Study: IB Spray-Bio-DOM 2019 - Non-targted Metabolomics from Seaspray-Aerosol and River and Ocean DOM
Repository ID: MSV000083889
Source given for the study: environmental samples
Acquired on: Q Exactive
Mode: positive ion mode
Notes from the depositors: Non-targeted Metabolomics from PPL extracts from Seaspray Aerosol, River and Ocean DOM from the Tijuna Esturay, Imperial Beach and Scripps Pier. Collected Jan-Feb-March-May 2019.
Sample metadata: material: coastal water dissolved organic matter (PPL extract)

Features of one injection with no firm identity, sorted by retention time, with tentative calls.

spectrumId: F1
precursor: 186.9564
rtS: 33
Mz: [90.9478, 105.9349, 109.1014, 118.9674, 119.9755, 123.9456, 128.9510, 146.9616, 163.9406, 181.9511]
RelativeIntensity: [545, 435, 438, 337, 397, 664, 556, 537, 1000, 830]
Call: Reads as inorganic or metal-containing ion. (p = 0.80)

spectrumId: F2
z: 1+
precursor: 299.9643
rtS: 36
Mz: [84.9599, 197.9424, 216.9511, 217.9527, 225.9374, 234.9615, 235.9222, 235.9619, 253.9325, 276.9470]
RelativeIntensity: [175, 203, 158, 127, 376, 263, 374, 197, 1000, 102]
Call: Reads as inorganic or metal-containing ion. (p = 0.80)

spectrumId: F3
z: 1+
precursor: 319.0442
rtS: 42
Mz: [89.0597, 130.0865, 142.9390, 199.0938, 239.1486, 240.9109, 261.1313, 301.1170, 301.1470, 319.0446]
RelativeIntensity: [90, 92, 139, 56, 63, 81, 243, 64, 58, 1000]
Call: Fragments with one fitting formula: 89.0597 C4H9O2+. No confident formula. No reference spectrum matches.

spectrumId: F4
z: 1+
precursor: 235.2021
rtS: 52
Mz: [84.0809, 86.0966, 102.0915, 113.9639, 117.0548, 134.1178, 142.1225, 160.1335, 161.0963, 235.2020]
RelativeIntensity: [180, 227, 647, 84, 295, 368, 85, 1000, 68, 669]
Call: Tentative composition C11H27N2O3+. The call may need more than this one scan. (p = 0.60).
Chance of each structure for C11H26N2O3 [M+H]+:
1-[2-[bis(2-hydroxypropyl)amino]ethylamino]propan-2-ol, CC(O)CNCCN(CC(C)O)CC(C)O 32%
other 68%
Fragment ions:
235.2020 C11H27N2O3+ (precursor)
160.1335 C8H18NO2+ (loss of C3H9NO)
142.1225 C8H16NO+ (loss of C3H11NO2)
134.1178 C6H16NO2+
117.0548 C5H9O3+
102.0915 C5H12NO+
86.0966 C5H12N+
84.0809 C5H10N+

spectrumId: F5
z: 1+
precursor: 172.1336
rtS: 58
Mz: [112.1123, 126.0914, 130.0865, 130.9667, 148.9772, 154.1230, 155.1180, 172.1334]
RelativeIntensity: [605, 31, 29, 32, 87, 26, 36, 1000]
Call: Likely formula C9H17NO2 ([M+H]+, ion C9H18NO2+). (p = 0.84).
Fragment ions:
172.1334 C9H18NO2+ (precursor)
154.1230 C9H16NO+ (loss of H2O)
130.0865 C6H12NO2+ (loss of C3H6)
126.0914 C7H12NO+ (loss of C2H6O)
112.1123 C7H14N+ (loss of C2H4O2)

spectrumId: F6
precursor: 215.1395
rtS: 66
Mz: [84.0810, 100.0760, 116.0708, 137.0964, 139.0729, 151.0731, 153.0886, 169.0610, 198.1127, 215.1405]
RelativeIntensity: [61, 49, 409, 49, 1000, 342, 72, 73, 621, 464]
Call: Likely formula C10H18N2O3 ([M+H]+, ion C10H19N2O3+).

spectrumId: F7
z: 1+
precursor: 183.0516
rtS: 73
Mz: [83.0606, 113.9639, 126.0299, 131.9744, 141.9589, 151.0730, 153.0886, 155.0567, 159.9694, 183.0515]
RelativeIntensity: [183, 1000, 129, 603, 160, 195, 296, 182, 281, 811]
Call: Ion formula C6H7N4O3+; adduct and structure open. A better scan would help confirm this. Some main peaks are unassigned, so the spectrum may be mixed.

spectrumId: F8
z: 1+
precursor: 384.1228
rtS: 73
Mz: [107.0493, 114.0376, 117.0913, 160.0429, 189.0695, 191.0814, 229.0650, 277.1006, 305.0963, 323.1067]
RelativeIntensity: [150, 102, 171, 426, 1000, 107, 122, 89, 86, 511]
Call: [M+H]+ of C16H21N3O6S; a weak lead is amoxicilloic acid, CC1(C)SC(C(NC(=O)C(N)c2ccc(O)cc2)C(=O)O)NC1C(=O)O or something close to it. (p = 0.51).
Chance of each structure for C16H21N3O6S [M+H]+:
amoxicilloic acid, CC1(C)SC(C(NC(=O)C(N)c2ccc(O)cc2)C(=O)O)NC1C(=O)O 51%
CC(C)(S)C(N=CC(NC(=O)C(N)c1ccc(O)cc1)C(=O)O)C(=O)O 5%
other 44%
Fragment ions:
323.1067 C15H19N2O4S+ (loss of CH3NO2)
305.0963 C15H17N2O3S+ (loss of CH5NO3)
277.1006 C14H17N2O2S+
229.0650 C9H13N2O3S+
191.0814 C10H11N2O2+
160.0429 C6H10NO2S+
117.0913 C6H13O2+
114.0376 C5H8NS+
107.0493 C7H7O+

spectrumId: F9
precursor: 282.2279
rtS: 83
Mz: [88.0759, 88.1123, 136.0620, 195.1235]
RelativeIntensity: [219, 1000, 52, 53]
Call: Fragments with one fitting formula: 88.1123 C5H14N+. No confident formula. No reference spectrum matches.

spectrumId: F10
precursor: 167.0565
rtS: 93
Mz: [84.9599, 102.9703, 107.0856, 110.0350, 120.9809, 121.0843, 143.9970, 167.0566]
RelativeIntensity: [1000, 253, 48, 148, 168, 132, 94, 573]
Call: Tentative composition C6H7N4O2+. Some main peaks are unassigned, so the spectrum may be mixed.

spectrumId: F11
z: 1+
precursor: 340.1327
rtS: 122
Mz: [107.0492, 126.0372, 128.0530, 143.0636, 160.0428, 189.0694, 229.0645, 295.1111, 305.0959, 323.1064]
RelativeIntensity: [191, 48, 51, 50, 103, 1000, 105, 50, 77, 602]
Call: [M+H]+ of C15H21N3O4S, probably CC1(C)SC(CNC(=O)C(N)c2ccc(O)cc2)NC1C(=O)O. (p = 0.73).
Chance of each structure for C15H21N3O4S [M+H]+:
CC1(C)SC(CNC(=O)C(N)c2ccc(O)cc2)NC1C(=O)O 73%
other 27%
Fragment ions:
323.1064 C15H19N2O4S+ (loss of NH3)
305.0959 C15H17N2O3S+ (loss of H2O + NH3)
295.1111 C14H19N2O3S+ (loss of CH3NO)
229.0645 C9H13N2O3S+
189.0694 C7H13N2O2S+ (*NCC1NC(C(=O)O)C(C)(C)S1)
160.0428 C6H10NO2S+ (*C1NC(C(=O)O)C(C)(C)S1)
143.0636 C6H11N2S+
128.0530 C6H10NS+
126.0372 C6H8NS+
107.0492 C7H7O+

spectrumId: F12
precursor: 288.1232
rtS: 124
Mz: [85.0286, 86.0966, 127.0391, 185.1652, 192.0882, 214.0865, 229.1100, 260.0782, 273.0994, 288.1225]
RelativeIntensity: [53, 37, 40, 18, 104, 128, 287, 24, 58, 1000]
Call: Tentative composition C16H18NO4+. The call may need more than this one scan. (p = 0.71).
Fragment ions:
288.1225 C16H18NO4+ (precursor)
273.0994 C15H15NO4+•
229.1100 C14H15NO2+•
214.0865 C13H12NO2+ (loss of C3H6O2)
127.0391 C6H7O3+
86.0966 C5H12N+
85.0286 C4H5O2+

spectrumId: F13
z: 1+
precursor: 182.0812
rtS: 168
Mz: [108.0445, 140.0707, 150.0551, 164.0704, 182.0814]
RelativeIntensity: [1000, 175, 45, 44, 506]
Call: Tentatively N-(4-hydroxy-3-methoxyphenyl)acetamide, COc1cc(NC(C)=O)ccc1O (C9H11NO3, [M+H]+). (p = 0.53).
Chance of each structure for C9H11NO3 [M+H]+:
N-(4-hydroxy-3-methoxyphenyl)acetamide, COc1cc(NC(C)=O)ccc1O 53%
N-(3-hydroxy-4-methoxyphenyl)acetamide, COc1ccc(NC(C)=O)cc1O 9%
other 38%
Fragment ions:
182.0814 C9H12NO3+ (precursor)
164.0704 C9H10NO2+ (loss of H2O)
150.0551 C8H8NO2+ (loss of CH4O)
140.0707 C7H10NO2+ (loss of C2H2O)
108.0445 C6H6NO+ (loss of C3H6O2)

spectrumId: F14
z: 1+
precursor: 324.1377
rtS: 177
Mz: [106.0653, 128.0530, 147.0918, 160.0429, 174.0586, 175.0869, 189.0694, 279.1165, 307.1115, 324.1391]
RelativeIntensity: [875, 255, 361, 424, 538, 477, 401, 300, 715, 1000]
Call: [M+H]+ of C15H21N3O3S, probably CC1(C)SC(CNC(=O)C(N)c2ccccc2)NC1C(=O)O. (p = 0.71).
Chance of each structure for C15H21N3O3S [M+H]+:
CC1(C)SC(CNC(=O)C(N)c2ccccc2)NC1C(=O)O 71%
other 29%
Fragment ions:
324.1391 C15H22N3O3S+ (precursor)
307.1115 C15H19N2O3S+ (loss of NH3)
279.1165 C14H19N2O2S+ (loss of CH3NO)
189.0694 C7H13N2O2S+ (*NCC1NC(C(=O)O)C(C)(C)S1)
175.0869 C10H11N2O+
174.0586 C7H12NO2S+ (*CC1NC(C(=O)O)C(C)(C)S1)
160.0429 C6H10NO2S+ (*C1NC(C(=O)O)C(C)(C)S1)
147.0918 C9H11N2+
128.0530 C6H10NS+
106.0653 C7H8N+ (*C(N)c1ccccc1)

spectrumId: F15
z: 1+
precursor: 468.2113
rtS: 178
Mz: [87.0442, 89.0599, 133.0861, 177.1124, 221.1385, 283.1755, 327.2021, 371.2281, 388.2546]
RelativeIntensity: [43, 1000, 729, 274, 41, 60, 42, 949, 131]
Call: Tentatively O=S(=O)(O)OCCOCCOCCOCCOCCOCCOCCOCCO (C16H34O12S, [M+NH4]+). (p = 0.66).
Chance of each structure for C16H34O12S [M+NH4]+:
O=S(=O)(O)OCCOCCOCCOCCOCCOCCOCCOCCO 66%
other 34%
Fragment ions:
371.2281 C16H35O9+ (loss of H3NO3S)
327.2021 C14H31O8+
283.1755 C12H27O7+
221.1385 C10H21O5+
177.1124 C8H17O4+
89.0599 C4H9O2+
87.0442 C4H7O2+
